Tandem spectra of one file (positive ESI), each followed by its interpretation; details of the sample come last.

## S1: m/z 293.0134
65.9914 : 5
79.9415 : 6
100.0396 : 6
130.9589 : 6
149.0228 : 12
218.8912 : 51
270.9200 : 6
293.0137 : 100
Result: Composition C9H10N4NaO2S2+; not identified further. This ion alone may not settle the call. RT = 1.9 min

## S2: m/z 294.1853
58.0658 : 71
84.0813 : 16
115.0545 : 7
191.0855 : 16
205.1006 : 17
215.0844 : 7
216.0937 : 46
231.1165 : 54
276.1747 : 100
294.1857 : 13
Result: Likely E-10-Hydroxyamitriptyline, CN(C)CCC=C1c2ccccc2CC(O)c2ccccc21 (C20H23NO, [M+H]+). Likely class: Dibenzocycloheptenes. RT = 2.4 min.
Peak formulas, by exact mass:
  m/z 294.1857 precursor
  m/z 276.1747 C20H22N+ (loss of H2O)
  m/z 231.1165 C18H15+ (loss of C2H9NO)
  m/z 216.0937 C17H12+•
  m/z 205.1006 C16H13+ (loss of C4H11NO)
  m/z 191.0855 C15H11+ (loss of C5H13NO)
  m/z 115.0545 C9H7+ (loss of C11H17NO)
  m/z 84.0813 C5H10N+
  m/z 58.0658 C3H8N+ dimethyliminium
Chance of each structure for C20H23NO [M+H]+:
  E-10-Hydroxyamitriptyline, CN(C)CCC=C1c2ccccc2CC(O)c2ccccc21 0.71
  CN(C)CCCC1(O)c2ccccc2C=Cc2ccccc21 0.05
  none of these 0.24

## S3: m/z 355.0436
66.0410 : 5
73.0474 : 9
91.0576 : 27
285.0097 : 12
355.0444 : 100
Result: Reads as siloxane background ion. RT = 3.2 min

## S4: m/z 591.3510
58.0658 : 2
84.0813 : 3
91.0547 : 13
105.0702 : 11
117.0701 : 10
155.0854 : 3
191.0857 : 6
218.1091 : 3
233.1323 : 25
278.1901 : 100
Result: Small ions: 117.0701 C9H9+, 105.0702 C8H9+, 91.0547 C7H7+. RT = 3.5 min

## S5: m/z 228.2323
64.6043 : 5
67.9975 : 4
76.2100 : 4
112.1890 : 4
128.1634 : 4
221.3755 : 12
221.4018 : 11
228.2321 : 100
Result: Ion formula probably C14H30NO+. This scan alone may not settle the call. RT = 6.1 min

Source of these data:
Mass spectrometer: Q Exactive HF
Preparation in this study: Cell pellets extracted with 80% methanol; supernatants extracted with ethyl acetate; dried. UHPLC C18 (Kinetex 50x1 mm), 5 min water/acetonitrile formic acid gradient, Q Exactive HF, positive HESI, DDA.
Sample metadata: method: C18 LC-MS positive mode, Q Exactive HF, DDA; run type: pooled QC
Project: Botrytis-Bacillus - Interaction
